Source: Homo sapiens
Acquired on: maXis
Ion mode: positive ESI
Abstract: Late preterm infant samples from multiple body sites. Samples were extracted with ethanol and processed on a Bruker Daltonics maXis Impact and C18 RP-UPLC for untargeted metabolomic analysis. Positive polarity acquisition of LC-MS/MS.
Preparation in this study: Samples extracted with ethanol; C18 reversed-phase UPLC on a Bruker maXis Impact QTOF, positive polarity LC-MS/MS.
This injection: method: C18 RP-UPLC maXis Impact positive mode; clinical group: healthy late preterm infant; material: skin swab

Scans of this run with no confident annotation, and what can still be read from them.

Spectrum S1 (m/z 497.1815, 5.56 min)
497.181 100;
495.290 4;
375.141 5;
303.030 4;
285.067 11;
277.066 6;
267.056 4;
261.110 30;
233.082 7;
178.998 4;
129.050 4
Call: Ion C25H30NaO9+, likely [M+Na]+ of C25H30O9; structure open. Likely class: Benzene and substituted derivatives. A better scan would help confirm this. Confidence 0.87.
Assigned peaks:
- 233.082: C13H13O4+
- 277.066: C12H14NaO6+
- 497.181: precursor

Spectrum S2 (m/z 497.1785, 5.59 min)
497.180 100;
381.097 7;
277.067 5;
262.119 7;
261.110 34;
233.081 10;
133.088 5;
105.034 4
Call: Ion C25H30NaO9+, likely [M+Na]+ of C25H30O9; structure open. Likely class: Benzene and substituted derivatives. Confidence 0.85.
Assigned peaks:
- 105.034: C7H5O+
- 133.088: C6H13O3+
- 277.067: C12H14NaO6+
- 381.097: C19H18NaO7+
- 497.180: precursor

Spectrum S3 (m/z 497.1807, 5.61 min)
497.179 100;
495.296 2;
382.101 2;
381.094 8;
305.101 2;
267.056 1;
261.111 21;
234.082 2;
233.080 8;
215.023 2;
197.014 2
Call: Ion C25H30NaO9+, likely [M+Na]+ of C25H30O9; structure open. Likely class: Benzene and substituted derivatives. A better scan would help confirm this. Confidence 0.87.
Assigned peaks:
- 381.094: C19H18NaO7+
- 497.179: precursor

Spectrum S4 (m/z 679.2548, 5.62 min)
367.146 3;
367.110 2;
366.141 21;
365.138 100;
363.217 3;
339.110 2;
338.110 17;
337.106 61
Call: Formula candidates: C40H39O10+ 0.16. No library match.

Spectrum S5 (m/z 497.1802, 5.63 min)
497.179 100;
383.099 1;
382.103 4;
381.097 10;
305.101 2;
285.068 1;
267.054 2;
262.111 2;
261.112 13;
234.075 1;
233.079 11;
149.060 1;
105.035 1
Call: Ion C25H30NaO9+, likely [M+Na]+ of C25H30O9; structure open. Likely class: Benzene and substituted derivatives. A better scan would help confirm this. Confidence 0.86.
Assigned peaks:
- 105.035: C7H5O+
- 149.060: C9H9O2+
- 381.097: C19H18NaO7+
- 497.179: precursor

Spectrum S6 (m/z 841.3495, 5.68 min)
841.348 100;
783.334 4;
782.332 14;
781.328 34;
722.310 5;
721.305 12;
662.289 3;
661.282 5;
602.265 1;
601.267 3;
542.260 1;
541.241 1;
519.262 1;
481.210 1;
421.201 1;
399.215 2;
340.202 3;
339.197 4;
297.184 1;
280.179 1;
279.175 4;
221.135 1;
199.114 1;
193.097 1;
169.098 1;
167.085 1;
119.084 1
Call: Neutral losses: C2H4O2 to 781.328, C6H12O6 to 661.282. No formula scored well. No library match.

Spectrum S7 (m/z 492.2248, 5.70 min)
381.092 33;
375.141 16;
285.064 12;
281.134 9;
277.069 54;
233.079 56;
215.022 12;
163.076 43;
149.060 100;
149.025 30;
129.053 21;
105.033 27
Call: Ion C25H34NO9+, likely [M+NH4]+ of C25H30O9; structure open. Likely class: Benzene and substituted derivatives. This ion alone may not settle the call. Confidence 0.86.
Assigned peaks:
- 105.033: C7H5O+
- 129.053: C6H9O3+
- 149.025: C8H5O3+
- 149.060: C9H9O2+
- 163.076: C10H11O2+
- 233.079: C13H13O4+
- 277.069: C14H13O6+
- 281.134: C22H17+
- 375.141: C20H23O7+

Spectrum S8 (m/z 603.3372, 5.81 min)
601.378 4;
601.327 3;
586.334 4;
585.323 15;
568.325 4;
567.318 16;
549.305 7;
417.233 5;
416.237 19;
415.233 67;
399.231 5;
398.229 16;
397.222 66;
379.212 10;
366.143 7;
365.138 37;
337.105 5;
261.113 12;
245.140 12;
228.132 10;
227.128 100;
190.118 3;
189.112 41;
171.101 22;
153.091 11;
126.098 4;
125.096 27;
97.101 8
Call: Best ion formula, uncertain: C30H51O12+. This ion alone may not settle the call. Confidence 0.89.
Assigned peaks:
- 97.101: C7H13+
- 125.096: C8H13O+
- 153.091: C9H13O2+
- 171.101: C9H15O3+
- 189.112: C9H17O4+
- 227.128: C12H19O4+
- 245.140: C12H21O5+
- 261.113: C15H17O4+
- 379.212: C21H31O6+
- 397.222: C21H33O7+
- 415.233: C21H35O8+
- 417.233: C17H37O11+
- 549.305: C30H45O9+ (3 H2O lost)
- 567.318: C30H47O10+ (2 H2O lost)
- 585.323: C30H49O11+ (H2O lost)

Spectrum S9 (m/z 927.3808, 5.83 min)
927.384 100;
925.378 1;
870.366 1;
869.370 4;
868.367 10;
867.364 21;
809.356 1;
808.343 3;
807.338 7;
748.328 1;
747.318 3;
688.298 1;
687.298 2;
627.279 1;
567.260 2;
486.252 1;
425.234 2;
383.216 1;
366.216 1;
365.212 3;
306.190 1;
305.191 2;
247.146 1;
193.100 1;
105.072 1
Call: Neutral losses: C2H4O2 to 867.364, C6H12O6 to 747.318. No formula scored well. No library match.

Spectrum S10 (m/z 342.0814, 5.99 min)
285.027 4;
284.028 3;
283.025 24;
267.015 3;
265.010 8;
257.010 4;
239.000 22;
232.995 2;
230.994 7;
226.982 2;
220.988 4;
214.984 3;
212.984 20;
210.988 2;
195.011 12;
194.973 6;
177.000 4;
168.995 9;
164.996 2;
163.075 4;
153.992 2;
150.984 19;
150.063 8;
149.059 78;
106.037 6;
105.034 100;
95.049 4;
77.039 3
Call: Probably not a sample metabolite as such: calcium adduct ion, CaC17H19N2OCl+. Confidence 0.55.

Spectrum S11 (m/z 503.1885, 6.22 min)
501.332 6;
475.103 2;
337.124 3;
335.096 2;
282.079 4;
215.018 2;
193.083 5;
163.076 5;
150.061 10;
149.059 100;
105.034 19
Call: Ion C26H31O10+, likely [M+H]+ of C26H30O10; structure open. A better scan would help confirm this. Confidence 0.72.
Possible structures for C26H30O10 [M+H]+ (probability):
- O=C(CCC(=O)OCCOCCOC(=O)c1ccccc1)OCCOCCOC(=O)c1ccccc1 (in silico), p=11%
- something else, p=89%
Assigned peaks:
- 105.034: C7H5O+
- 149.059: C9H9O2+
- 163.076: C10H11O2+

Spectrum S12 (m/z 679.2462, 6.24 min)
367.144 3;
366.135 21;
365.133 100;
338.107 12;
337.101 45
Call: Ion C38H40NaO10+, likely [2M+Na]+ of C19H20O5; structure open. This ion alone may not settle the call. Confidence 0.75.

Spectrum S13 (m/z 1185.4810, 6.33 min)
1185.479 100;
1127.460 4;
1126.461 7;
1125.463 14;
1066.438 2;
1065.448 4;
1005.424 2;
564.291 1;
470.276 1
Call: Neutral losses: C2H4O2 to 1125.463, C6H12O6 to 1005.424. No formula scored well. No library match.

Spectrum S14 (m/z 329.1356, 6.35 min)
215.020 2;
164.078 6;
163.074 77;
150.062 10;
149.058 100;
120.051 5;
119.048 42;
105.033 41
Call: Ion C19H21O5+, likely [M+H]+ of C19H20O5; structure open. Likely class: Benzene and substituted derivatives. A better scan would help confirm this. Confidence 0.85.
Possible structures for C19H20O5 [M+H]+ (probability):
- 2-(2-benzoyloxyethoxy)ethyl 4-methylbenzoate, Cc1ccc(C(=O)OCCOCCOC(=O)c2ccccc2)cc1, p=48%
- something else, p=52%
Assigned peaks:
- 105.033: C7H5O+
- 119.048: C8H7O+
- 149.058: C9H9O2+
- 163.074: C10H11O2+

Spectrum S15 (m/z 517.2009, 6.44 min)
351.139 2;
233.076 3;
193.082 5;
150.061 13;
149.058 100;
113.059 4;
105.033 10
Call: Best ion formula, uncertain: C27H33O10+. This ion alone may not settle the call. Confidence 0.71.
Assigned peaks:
- 105.033: C7H5O+
- 149.058: C9H9O2+
